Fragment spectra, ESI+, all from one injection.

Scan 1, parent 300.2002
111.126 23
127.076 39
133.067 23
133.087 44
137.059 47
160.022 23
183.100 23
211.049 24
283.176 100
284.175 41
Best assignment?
Mass differences fit NH3 to 283.176. Tentative composition C12H30NO7+. A better scan would help confirm this. Much of the strong signal is not assigned to this ion. It comes off at 2.1 min.

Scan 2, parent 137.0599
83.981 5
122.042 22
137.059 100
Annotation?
The ion is C8H9O2+. A better scan would help confirm this. It comes off at 2.1 min.

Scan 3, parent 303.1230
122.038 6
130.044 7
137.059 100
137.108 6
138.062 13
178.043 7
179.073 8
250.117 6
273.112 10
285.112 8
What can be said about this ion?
Mass differences fit CH2O to 273.112. Tentative composition C17H19O5+. It comes off at 2.2 min.

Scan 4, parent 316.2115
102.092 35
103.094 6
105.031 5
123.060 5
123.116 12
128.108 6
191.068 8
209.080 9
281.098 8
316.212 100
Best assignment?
The ion is C16H30NO5+. A better scan would help confirm this. It comes off at 2.2 min.

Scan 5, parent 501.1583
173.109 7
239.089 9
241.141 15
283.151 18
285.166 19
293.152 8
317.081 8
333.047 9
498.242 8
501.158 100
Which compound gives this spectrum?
Tentatively Kelampayoside A, COc1cc(OC2OC(COC3OCC(O)(CO)C3O)C(O)C(O)C2O)cc(OC)c1OC or a related isomer (C20H30O13, [M+Na]+). This ion alone may not settle the call. It comes off at 2.2 min.

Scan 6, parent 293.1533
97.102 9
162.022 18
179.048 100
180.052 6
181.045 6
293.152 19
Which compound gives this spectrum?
Main product ions: 179.048 C5H11N2O3S+, 162.022 C5H8NO3S+, 97.102 C7H13+. Likely S-(1-hydroxy-3-methylhexan-3-yl)-cysteinylglycine, CCCC(C)(CCO)SCC(N)C(=O)NCC(=O)O or a close isomer (C12H24N2O4S, [M+H]+). Likely class: Carboxylic acids and derivatives. It comes off at 2.2 min.
Structure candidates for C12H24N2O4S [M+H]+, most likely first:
  S-(1-hydroxy-3-methylhexan-3-yl)-cysteinylglycine, CCCC(C)(CCO)SCC(N)C(=O)NCC(=O)O (0.73)
  other (0.27)

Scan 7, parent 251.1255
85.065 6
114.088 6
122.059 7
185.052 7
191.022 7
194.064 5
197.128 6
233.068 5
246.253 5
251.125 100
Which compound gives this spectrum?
Tentative composition C12H20NaO4+. A better scan would help confirm this. It comes off at 2.2 min.

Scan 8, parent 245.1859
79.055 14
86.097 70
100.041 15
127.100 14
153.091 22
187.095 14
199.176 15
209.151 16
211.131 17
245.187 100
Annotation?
The ion is C12H25N2O3+. A better scan would help confirm this. It comes off at 2.2 min.

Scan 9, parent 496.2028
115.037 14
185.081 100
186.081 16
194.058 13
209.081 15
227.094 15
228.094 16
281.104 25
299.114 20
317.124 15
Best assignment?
Assigned ions: 317.124 C14H21O8+, 299.114 C14H19O7+, 209.081 C11H13O4+, 185.081 C9H13O4+. Tentatively Kelampayoside A, COc1cc(OC2OC(COC3OCC(O)(CO)C3O)C(O)C(O)C2O)cc(OC)c1OC or a related isomer (C20H30O13, [M+NH4]+). It comes off at 2.3 min.
Structure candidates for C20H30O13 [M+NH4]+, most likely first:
  COc1cc(OC2OC(COC3OCC(O)C(O)C3O)C(O)C(O)C2O)cc(OC)c1OC (0.14)
  Kelampayoside A, COc1cc(OC2OC(COC3OCC(O)(CO)C3O)C(O)C(O)C2O)cc(OC)c1OC (0.09)
  COc1cc(OC2OC(COC3OC(CO)C(O)C3O)C(O)C(O)C2O)cc(OC)c1OC (0.03)
  other (0.74)

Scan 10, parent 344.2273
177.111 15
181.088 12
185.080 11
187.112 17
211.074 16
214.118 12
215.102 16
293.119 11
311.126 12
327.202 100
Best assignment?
Mass differences fit NH3 to 327.202. Likely heptaethylene glycol, OCCOCCOCCOCCOCCOCCOCCO (C14H30O8, [M+NH4]+). A better scan would help confirm this. It comes off at 2.3 min.
Structure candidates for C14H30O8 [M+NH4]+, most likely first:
  heptaethylene glycol, OCCOCCOCCOCCOCCOCCOCCO (0.89)
  other (0.11)

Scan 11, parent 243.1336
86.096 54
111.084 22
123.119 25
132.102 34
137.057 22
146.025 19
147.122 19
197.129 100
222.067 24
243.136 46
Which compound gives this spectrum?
Mass differences fit CH2O2 to 197.129. Peaks explained: 197.129 C10H17N2O2+, 132.102 C6H14NO2+, 86.096 C5H12N+. Likely formula C11H18N2O4 ([M+H]+, ion C11H19N2O4+). It comes off at 2.3 min.

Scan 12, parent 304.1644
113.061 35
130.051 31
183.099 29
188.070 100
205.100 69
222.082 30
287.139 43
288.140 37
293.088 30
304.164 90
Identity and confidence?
Mass differences fit NH3 to 287.139. Tentative composition C16H22N3O3+. A better scan would help confirm this. It comes off at 2.3 min.

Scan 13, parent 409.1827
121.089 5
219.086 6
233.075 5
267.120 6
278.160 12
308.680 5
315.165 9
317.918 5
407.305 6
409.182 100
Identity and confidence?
Tentative composition C19H30NaO8+. This ion alone may not settle the call. It comes off at 2.3 min.

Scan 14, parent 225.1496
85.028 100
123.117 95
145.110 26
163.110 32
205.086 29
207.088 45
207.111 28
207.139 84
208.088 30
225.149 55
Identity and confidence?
Mass differences fit H2O to 207.139. Fragment formulas: 207.139 C13H19O2+, 163.110 C11H15O+, 123.117 C9H15+, 85.028 C4H5O2+. Tentative composition C13H21O3+. It comes off at 2.4 min.

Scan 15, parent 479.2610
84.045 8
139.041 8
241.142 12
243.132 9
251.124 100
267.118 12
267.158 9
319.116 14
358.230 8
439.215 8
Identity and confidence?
Fragments: 319.116 C15H20NaO6+, 267.118 C12H20NaO5+, 251.124 C12H20NaO4+. Tentative composition C24H40NaO8+. It comes off at 2.4 min.

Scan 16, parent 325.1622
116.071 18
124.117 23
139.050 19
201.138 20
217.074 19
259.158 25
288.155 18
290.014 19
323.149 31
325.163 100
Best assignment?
Tentative composition C15H26NaO6+. The call may need more than this one scan. Much of the strong signal is not assigned to this ion. It comes off at 2.4 min.

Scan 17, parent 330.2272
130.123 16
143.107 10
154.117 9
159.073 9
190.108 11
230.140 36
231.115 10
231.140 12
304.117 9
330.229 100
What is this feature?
Tentative composition C17H32NO5+. A better scan would help confirm this. It comes off at 2.4 min.

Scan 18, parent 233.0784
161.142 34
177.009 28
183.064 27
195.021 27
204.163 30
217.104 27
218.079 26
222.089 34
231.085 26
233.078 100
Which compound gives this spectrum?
Tentative composition C11H14NaO4+. This ion alone may not settle the call. Much of the strong signal is not assigned to this ion. It comes off at 2.4 min.

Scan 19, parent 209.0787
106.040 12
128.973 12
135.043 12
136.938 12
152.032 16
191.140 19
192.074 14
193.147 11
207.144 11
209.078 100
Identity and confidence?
Tentative composition C9H14NaO4+. A better scan would help confirm this. It comes off at 2.4 min.

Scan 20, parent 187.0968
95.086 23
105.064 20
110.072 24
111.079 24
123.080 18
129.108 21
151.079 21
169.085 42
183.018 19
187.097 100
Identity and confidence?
Mass differences fit H2O to 169.085, CH2O2 + H2O to 123.080. Fragment formulas: 169.085 C9H13O3+, 123.080 C8H11O+, 111.079 C7H11O+, 95.086 C7H11+. Likely formula C9H14O4 ([M+H]+, ion C9H15O4+). It comes off at 2.4 min.

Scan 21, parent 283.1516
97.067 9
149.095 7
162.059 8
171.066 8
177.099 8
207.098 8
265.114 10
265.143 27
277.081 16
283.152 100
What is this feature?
Mass differences fit H2O to 265.143. Tentative composition C15H23O5+. A better scan would help confirm this. It comes off at 2.5 min.

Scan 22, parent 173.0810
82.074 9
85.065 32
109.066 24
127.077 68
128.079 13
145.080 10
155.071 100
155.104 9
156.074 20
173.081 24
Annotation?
Mass differences fit H2O to 155.071, CH2O2 to 127.077, CH2O2 + H2O to 109.066. Likely formula C8H12O4 ([M+H]+, ion C8H13O4+). A better scan would help confirm this. It comes off at 2.5 min.

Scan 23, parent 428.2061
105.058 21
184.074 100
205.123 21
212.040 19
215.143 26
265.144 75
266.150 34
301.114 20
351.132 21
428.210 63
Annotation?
Mass differences fit C6H10O5 to 266.150. Tentatively the lipid LPC 9:1;O2 (C17H34NO9P, [M+H]+). A better scan would help confirm this. It comes off at 2.5 min.

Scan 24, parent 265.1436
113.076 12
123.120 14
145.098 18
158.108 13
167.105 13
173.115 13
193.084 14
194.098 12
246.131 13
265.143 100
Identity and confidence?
Assigned ions: 193.084 C11H13O3+, 167.105 C10H15O2+. Tentative composition C15H21O4+. Much of the strong signal is not assigned to this ion. It comes off at 2.5 min.

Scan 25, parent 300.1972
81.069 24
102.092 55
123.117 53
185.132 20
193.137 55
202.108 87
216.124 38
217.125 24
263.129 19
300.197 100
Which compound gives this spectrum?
Fragments with one fitting formula: 123.117 C9H15+. It comes off at 2.5 min.

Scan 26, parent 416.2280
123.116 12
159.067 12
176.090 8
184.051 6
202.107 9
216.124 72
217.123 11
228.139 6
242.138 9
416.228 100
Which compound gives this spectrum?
Likely formula C20H33NO8 ([M+H]+, ion C20H34NO8+). A better scan would help confirm this. It comes off at 2.6 min.
Structure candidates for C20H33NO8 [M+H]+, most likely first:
  COC(=O)CCC(=O)OCCN1C(C)(C)CC(OC(=O)CCC(=O)O)CC1(C)C (in silico) (0.16)
  other (0.84)

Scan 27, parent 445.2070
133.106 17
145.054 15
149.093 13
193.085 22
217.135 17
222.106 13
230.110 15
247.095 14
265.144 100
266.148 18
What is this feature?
Mass differences fit C6H12O6 to 265.144. The ion is C21H33O10+. A better scan would help confirm this. Much of the strong signal is not assigned to this ion. It comes off at 2.6 min.

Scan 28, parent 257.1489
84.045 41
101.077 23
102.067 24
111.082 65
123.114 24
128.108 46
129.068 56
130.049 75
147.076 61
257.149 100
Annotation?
Mass differences fit C5H7NO3 to 128.108. Peaks explained: 147.076 C5H11N2O3+, 130.049 C5H8NO3+, 111.082 C7H11O+. Tentative composition C12H21N2O4+. Likely class: Carboxylic acids and derivatives. It comes off at 2.6 min.

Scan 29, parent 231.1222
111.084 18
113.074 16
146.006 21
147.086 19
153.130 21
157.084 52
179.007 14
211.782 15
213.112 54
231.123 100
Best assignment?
Mass differences fit H2O to 213.112. Tentative composition C11H19O5+. A better scan would help confirm this. Much of the strong signal is not assigned to this ion. It comes off at 2.6 min.

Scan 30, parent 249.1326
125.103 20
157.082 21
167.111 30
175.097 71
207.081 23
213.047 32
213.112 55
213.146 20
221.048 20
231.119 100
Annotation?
Mass differences fit 2 H2O to 213.112. The ion is C11H21O6+. A better scan would help confirm this. Much of the strong signal is not assigned to this ion. It comes off at 2.6 min.

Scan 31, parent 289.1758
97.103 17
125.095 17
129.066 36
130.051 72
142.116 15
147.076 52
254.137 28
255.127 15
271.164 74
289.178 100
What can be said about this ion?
Mass differences fit H2O to 271.164, H2O + NH3 to 254.137. Fragment formulas: 271.164 C13H23N2O4+, 147.076 C5H11N2O3+, 130.051 C5H8NO3+. Tentative composition C13H25N2O5+. Likely class: Carboxylic acids and derivatives. It comes off at 2.6 min.
Structure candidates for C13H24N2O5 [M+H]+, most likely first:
  CCCCC(C)(O)CC(=O)NC(CCC(N)=O)C(=O)O (0.12)
  5-amino-2-(3-hydroxyoctanoylamino)-5-oxopentanoic acid, CCCCCC(O)CC(=O)NC(CCC(N)=O)C(=O)O (in silico) (0.11)
  other (0.77)

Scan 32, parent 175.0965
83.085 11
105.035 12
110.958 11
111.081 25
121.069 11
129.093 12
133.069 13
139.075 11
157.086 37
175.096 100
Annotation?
Mass differences fit H2O to 157.086, 2 H2O to 139.075, CH2O2 + H2O to 111.081. Fragment formulas: 157.086 C8H13O3+, 139.075 C8H11O2+, 129.093 C7H13O2+, 111.081 C7H11O+. Likely formula C8H14O4 ([M+H]+, ion C8H15O4+). It comes off at 2.6 min.

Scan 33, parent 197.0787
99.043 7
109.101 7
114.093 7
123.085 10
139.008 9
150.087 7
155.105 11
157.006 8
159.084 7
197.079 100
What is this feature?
The ion is C8H14NaO4+. A better scan would help confirm this. It comes off at 2.7 min.

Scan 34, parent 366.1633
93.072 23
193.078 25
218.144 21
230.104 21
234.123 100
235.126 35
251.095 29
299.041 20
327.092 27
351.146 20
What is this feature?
Mass differences fit C5H8O4 to 234.123. Fragments with one fitting formula: 93.072 C7H9+. It comes off at 2.7 min.

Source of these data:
Sample origin: Homo sapiens
Mass spectrometer: maXis
Time: Week 8
Method: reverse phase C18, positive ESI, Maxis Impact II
Material: skin swab, armpit
Clinical group: healthy
Project: Lululemon clothes study
MassIVE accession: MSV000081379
